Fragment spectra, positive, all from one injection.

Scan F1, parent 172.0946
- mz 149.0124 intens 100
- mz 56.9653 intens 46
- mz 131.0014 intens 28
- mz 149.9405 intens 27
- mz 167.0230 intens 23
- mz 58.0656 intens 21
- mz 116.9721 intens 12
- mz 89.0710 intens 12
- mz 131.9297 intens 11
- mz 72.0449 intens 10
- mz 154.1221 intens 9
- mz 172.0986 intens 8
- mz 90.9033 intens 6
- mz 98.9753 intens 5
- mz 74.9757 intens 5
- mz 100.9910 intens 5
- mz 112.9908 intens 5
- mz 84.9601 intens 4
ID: Small ions: 58.0656 C3H8N+. tR 15 s.

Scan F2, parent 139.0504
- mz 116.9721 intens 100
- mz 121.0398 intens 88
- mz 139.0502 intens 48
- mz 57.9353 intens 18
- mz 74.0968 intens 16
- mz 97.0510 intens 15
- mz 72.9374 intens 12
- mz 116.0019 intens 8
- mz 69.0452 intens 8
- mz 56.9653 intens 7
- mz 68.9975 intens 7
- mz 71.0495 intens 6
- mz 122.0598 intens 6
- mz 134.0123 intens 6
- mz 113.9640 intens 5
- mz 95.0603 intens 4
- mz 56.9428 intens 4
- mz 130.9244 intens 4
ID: The ion is C6H7N2O2+. tR 20 s.

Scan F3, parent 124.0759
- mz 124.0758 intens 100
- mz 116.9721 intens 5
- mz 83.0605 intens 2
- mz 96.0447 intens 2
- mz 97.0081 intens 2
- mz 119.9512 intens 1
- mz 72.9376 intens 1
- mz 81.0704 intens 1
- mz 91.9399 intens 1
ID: Ion formula probably C7H10NO+. tR 23 s.

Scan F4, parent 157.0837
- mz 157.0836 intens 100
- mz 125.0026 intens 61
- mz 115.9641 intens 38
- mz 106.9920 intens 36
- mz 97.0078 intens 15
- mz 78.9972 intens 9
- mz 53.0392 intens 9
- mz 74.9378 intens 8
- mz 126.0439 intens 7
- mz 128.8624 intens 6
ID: Ion formula probably C6H14NaO3+. The call may need more than this one scan. Some main peaks are unassigned, so the spectrum may be mixed. tR 33 s.

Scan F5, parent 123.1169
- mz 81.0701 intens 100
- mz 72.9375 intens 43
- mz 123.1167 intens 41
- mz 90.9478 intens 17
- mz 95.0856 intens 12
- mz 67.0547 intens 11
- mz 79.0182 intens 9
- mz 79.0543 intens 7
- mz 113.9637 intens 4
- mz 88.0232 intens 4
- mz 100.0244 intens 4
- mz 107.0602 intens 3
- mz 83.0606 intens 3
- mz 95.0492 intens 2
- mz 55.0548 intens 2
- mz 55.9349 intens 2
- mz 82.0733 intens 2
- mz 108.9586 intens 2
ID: The ion is C9H15+. This scan alone may not settle the call. tR 225 s.
Peaks:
- 67.0547 C5H7+ loss of C4H8
- 79.0543 C6H7+ loss of C3H8
- 81.0701 C6H9+ loss of C3H6
- 95.0856 C7H11+ loss of C2H4
- 123.1167 C9H15+ (precursor)

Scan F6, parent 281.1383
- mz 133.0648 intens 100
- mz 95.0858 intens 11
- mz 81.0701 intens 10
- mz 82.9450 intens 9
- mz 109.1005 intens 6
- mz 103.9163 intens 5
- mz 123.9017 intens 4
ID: Ion C15H21O5+, likely [M+H]+ of C15H20O5; structure open. tR 368 s.
Peaks:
- 81.0701 C6H9+
- 95.0858 C7H11+
- 109.1005 C8H13+
- 133.0648 C9H9O+

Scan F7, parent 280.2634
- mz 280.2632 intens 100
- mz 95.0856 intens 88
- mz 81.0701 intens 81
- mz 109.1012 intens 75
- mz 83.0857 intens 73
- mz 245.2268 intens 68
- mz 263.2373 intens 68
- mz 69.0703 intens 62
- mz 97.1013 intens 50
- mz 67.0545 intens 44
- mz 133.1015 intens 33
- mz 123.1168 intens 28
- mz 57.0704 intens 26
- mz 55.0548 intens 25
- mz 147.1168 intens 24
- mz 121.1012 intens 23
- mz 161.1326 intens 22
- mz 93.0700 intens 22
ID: The ion is C18H34NO+. Likely class: Fatty Acyls. tR 388 s.
Peaks:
- 55.0548 C4H7+
- 57.0704 C4H9+
- 67.0545 C5H7+
- 69.0703 C5H9+
- 81.0701 C6H9+
- 83.0857 C6H11+
- 93.0700 C7H9+
- 95.0856 C7H11+
- 97.1013 C7H13+
- 109.1012 C8H13+
- 121.1012 C9H13+
- 123.1168 C9H15+
- 133.1015 C10H13+
- 147.1168 C11H15+
- 245.2268 C18H29+ loss of H2O + NH3
- 263.2373 C18H31O+ loss of NH3
- 280.2632 C18H34NO+ (precursor)

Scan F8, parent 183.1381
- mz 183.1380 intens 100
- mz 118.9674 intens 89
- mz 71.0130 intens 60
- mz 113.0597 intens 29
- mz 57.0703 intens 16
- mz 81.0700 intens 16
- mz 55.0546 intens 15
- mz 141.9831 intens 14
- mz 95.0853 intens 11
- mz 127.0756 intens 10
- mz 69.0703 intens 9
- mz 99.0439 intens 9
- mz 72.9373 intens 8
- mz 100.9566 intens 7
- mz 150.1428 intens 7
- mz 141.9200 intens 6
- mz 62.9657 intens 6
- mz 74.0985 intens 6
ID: Ion formula probably C11H19O2+. tR 413 s.
Peaks:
- 55.0546 C4H7+
- 57.0703 C4H9+
- 69.0703 C5H9+
- 71.0130 C3H3O2+
- 81.0700 C6H9+
- 95.0853 C7H11+ loss of C4H8O2
- 99.0439 C5H7O2+ loss of C6H12
- 113.0597 C6H9O2+ loss of C5H10
- 127.0756 C7H11O2+ loss of C4H8
- 183.1380 C11H19O2+ (precursor)
Possible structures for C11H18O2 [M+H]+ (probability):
- 2-hexyl-2,3-dihydropyran-4-one, CCCCCCC1CC(=O)C=CO1 21%
- 4-hexyl-3-hydroxycyclopent-2-en-1-one, CCCCCCC1CC(=O)C=C1O 9%
- undec-1-ene-1,3-dione, CCCCCCCCC(=O)C=C=O 7%
- 2,2-dipropyl-3H-pyran-4-one, CCCC1(CCC)CC(=O)C=CO1 3%
- something else 60%

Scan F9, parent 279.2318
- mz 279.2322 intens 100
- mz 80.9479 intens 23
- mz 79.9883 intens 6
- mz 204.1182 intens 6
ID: Ion formula probably C18H31O2+. tR 466 s.

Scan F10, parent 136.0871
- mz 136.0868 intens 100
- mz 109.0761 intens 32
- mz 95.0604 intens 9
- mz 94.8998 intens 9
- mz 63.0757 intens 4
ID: Ion C7H10N3+, likely [M+H]+ of C7H9N3; structure open. tR 469 s.
Peaks:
- 95.0604 C5H7N2+ loss of C2H3N
- 109.0761 C6H9N2+ loss of HCN
- 136.0868 C7H10N3+ (precursor)
Possible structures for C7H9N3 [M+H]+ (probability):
- 6,7-dihydro-5H-cyclopenta[d]pyrimidin-4-amine, Nc1ncnc2c1CCC2 28%
- 1-methanimidoyl-6-methylpyridin-2-imine, Cc1cccc(=N)n1C=N 4%
- something else 68%

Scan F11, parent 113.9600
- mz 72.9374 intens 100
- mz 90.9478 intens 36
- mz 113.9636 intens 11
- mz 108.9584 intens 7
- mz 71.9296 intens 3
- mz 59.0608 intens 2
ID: Reads as inorganic or metal-containing ion. tR 485 s.

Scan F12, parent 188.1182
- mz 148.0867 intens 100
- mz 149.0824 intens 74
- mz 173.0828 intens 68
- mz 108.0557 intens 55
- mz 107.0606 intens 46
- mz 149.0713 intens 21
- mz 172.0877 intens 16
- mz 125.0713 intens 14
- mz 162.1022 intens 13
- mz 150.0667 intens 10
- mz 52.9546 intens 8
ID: Ion formula probably C11H14N3+. The call may need more than this one scan. tR 704 s.
Peaks:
- 107.0606 C6H7N2+ loss of C5H7N
- 108.0557 C5H6N3+ loss of C6H8
- 148.0867 C8H10N3+ loss of C3H4
- 162.1022 C9H12N3+ loss of C2H2
- 172.0877 C10H10N3+ loss of CH4

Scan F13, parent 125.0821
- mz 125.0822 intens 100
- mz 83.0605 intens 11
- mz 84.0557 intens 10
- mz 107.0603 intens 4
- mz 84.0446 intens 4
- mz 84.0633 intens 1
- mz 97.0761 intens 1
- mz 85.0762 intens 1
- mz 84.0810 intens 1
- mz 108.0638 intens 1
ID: Small ions: 97.0761 C5H9N2+, 84.0810 C5H10N+, 84.0557 C3H6N3+, 84.0446 C4H6NO+, 83.0605 C4H7N2+. Possible markers: 84.0446 (glutamate or glutamine fragment). tR 707 s.

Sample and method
Instrument: Q Exactive
This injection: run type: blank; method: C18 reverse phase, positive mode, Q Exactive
Dataset: ONR Primary - plasma
Keywords: GNPS, sleep, metabolomics
Repository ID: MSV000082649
